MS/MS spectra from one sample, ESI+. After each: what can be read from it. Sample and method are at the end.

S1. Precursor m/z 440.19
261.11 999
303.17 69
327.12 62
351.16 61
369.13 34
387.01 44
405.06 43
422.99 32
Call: Ion formula probably C21H30NO9+. This spectrum alone may not be enough to confirm it. Elutes at 2006 s. CE 35.

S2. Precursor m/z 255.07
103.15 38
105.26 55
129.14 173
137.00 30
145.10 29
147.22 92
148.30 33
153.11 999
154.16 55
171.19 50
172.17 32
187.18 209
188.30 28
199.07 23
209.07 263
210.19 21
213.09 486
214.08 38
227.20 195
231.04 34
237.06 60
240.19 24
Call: Ion formula probably C15H11O4+. This spectrum alone may not be enough to confirm it. Elutes at 2590 s. CE 35.

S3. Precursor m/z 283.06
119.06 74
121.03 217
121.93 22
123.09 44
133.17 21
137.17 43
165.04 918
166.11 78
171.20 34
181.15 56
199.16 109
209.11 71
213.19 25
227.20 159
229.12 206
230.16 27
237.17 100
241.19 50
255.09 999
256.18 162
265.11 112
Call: Ion formula probably C16H11O5+. This spectrum alone may not be enough to confirm it. Elutes at 2666 s. CE 35.

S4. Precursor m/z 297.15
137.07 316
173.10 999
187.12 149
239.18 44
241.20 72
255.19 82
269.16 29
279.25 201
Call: Ion formula probably C19H21O3+. This spectrum alone may not be enough to confirm it. Elutes at 2268 s. CE 35.

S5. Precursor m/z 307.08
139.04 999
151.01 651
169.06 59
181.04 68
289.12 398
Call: Ion formula probably C15H15O7+. This spectrum alone may not be enough to confirm it. Elutes at 1156 s. CE 35.

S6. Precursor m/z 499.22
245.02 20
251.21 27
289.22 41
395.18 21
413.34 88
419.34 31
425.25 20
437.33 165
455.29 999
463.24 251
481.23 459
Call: Ion formula probably C22H36NaO11+. This spectrum alone may not be enough to confirm it. Elutes at 1792 s. CE 35.

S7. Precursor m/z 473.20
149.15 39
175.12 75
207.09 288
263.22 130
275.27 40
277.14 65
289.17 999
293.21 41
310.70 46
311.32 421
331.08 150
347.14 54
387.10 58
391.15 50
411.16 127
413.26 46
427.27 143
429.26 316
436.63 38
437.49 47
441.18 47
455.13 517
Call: Ion formula probably C22H33O11+. This spectrum alone may not be enough to confirm it. Elutes at 1739 s. CE 35.

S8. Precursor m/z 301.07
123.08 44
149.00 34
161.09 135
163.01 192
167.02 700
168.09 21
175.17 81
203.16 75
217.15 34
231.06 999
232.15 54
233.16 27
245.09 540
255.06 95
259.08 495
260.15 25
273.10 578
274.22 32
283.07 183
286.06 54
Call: Ion formula probably C16H13O6+. This spectrum alone may not be enough to confirm it. Elutes at 2451 s. CE 35.

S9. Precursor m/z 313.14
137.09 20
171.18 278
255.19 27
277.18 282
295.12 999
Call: Ion formula probably C19H21O4+. This spectrum alone may not be enough to confirm it. Elutes at 2361 s. CE 35.

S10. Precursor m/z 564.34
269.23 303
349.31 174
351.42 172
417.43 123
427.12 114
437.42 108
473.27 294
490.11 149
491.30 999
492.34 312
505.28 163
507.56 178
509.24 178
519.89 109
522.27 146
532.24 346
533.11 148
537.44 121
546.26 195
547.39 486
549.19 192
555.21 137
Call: Ion formula probably C27H50NO11+. This spectrum alone may not be enough to confirm it. Elutes at 2440 s. CE 35.

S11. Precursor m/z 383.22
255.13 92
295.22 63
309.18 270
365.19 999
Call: Ion formula probably C24H31O4+. This spectrum alone may not be enough to confirm it. Elutes at 2478 s. CE 35.

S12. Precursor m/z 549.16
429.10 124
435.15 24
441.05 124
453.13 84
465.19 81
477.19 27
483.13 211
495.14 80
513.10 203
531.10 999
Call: Ion formula probably C26H29O13+. This spectrum alone may not be enough to confirm it. Elutes at 1873 s. CE 35.

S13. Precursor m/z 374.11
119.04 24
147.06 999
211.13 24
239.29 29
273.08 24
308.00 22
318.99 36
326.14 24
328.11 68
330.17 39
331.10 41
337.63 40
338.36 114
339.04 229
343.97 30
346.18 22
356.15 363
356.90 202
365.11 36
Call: Ion formula probably C15H20NO10+. This spectrum alone may not be enough to confirm it. Elutes at 1215 s. CE 35.

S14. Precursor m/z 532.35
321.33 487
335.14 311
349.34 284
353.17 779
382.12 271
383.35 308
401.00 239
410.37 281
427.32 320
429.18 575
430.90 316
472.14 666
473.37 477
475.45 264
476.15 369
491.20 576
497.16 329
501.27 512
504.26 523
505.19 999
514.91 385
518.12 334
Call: Ion formula probably C27H50NO9+. This spectrum alone may not be enough to confirm it. Elutes at 2697 s. CE 35.

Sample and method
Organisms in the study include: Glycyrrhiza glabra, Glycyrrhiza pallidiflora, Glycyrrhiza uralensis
Mass spectrometer: LTQ-FT (Thermo Fisher Scientific)
Run details: isolate: KDRI2022_SE34_GG0001; organism: Glycyrrhiza glabra; tissue: leaf
Title: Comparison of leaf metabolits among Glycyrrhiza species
